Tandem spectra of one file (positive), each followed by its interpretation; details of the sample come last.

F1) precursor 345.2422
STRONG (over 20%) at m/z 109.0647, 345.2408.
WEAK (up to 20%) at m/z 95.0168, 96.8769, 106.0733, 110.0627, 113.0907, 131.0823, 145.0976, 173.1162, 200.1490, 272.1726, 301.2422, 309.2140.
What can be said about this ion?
Composition C22H33O3+; not identified further. tR 315 s.

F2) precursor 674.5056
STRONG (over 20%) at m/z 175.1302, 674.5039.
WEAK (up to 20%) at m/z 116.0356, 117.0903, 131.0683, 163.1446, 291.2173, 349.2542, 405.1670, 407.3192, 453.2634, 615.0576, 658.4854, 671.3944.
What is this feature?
Tentative composition C33H72NO12+. A better scan would help confirm this. tR 315 s.

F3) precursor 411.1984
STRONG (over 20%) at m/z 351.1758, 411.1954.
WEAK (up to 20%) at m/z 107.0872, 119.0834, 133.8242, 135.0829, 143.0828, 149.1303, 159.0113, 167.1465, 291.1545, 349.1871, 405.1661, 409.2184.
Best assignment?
Tentative composition C19H32NaO8+. tR 310 s.

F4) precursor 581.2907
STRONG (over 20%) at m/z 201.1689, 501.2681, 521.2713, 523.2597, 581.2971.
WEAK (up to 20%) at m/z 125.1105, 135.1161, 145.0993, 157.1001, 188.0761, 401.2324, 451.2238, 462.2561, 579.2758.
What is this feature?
Mass differences fit C2H4O2 to 521.2713. Small ions: 157.1001 C12H13+, 135.1161 C10H15+. No formula scored well. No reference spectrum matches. tR 328 s.

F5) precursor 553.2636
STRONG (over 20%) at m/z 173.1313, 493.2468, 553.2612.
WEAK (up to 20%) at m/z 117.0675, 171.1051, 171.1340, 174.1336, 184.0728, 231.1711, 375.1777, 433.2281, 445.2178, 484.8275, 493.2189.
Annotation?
Tentative composition C26H42NaO11+. A better scan would help confirm this. tR 305 s.

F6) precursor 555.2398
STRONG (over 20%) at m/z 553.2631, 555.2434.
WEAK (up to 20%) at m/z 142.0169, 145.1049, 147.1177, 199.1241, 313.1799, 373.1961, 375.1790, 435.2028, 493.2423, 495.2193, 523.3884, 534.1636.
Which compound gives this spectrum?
Tentative composition C25H40NaO12+. A better scan would help confirm this. tR 304 s.

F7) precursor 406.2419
STRONG (over 20%) at m/z 149.1319 [C11H17+], 329.1927.
WEAK (up to 20%) at m/z 95.0831, 107.0852 [C8H11+], 121.1027, 122.1022, 135.1153, 189.1648, 267.1839, 269.1538, 292.0337, 330.2025, 347.1772, 373.2612.
What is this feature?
Tentative composition C19H36NO8+. A better scan would help confirm this. (p = 0.83). tR 310 s.

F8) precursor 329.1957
STRONG (over 20%) at m/z 93.0678, 107.0846 [C8H11+], 121.1030, 149.1326 [C11H17+].
WEAK (up to 20%) at m/z 79.0543 [C6H7+], 85.0633, 108.0887, 110.1035, 123.1171 [C9H15+], 150.1320, 167.1448, 168.1477, 199.0023, 327.1720.
Best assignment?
Ion C17H29O6+, likely [M+H]+ of C17H28O6; structure open. A better scan would help confirm this. (p = 0.88). tR 311 s.

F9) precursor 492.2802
STRONG (over 20%) at m/z 175.1479 [C13H19+], 415.2330 [C21H35O8+].
WEAK (up to 20%) at m/z 119.0844 [C9H11+], 123.1177, 133.1006 [C10H13+], 147.1181, 160.0991, 176.1500, 317.1731, 355.2131, 375.2112, 416.2335, 426.1444, 435.2478.
What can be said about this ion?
Ion C23H42NO10+, likely [M+NH4]+ of C23H38O10; structure open. A better scan would help confirm this. (p = 0.87). tR 324 s.

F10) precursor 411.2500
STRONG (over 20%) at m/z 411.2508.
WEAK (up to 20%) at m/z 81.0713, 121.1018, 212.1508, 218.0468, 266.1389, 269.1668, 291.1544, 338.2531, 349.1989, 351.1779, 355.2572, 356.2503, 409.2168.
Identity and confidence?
Tentative composition C24H36NaO4+. A better scan would help confirm this. tR 307 s.

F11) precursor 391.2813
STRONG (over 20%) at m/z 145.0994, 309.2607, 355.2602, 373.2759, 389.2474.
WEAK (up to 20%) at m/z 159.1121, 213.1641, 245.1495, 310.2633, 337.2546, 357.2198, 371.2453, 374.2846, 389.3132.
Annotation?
Tentative composition C22H40NaO4+. tR 303 s.

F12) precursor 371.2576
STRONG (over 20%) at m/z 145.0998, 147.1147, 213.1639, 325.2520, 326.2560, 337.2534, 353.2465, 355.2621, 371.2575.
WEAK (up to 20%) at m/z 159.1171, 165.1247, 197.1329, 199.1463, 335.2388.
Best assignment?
Composition C24H35O3+; not identified further. A better scan would help confirm this. tR 305 s.

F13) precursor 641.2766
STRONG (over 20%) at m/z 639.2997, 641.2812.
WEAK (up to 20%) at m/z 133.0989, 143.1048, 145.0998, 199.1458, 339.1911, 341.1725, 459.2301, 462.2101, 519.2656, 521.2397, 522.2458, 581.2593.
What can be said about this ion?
No formula scored well. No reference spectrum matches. tR 314 s.

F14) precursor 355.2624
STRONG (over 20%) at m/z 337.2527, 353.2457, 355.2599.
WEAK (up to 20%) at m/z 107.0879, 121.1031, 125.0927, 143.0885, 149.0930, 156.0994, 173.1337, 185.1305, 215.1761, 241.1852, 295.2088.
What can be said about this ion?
Composition C24H35O2+; not identified further. tR 307 s.

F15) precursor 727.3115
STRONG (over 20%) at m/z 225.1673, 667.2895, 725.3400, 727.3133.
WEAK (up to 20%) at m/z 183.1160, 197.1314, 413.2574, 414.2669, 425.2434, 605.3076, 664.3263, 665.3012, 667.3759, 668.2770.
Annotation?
Tentative composition C33H52NaO16+. A better scan would help confirm this. tR 325 s.

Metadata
Organism or sample type: Homo sapiens
MS platform: maXis impact HD
Material: stool (fecal swab)
Extract: 90% ethanol-water
Method: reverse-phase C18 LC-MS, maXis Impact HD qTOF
Data set: American Gut Phase 1 - Metabolomics
Tags: human, stool, fecal, metabolome
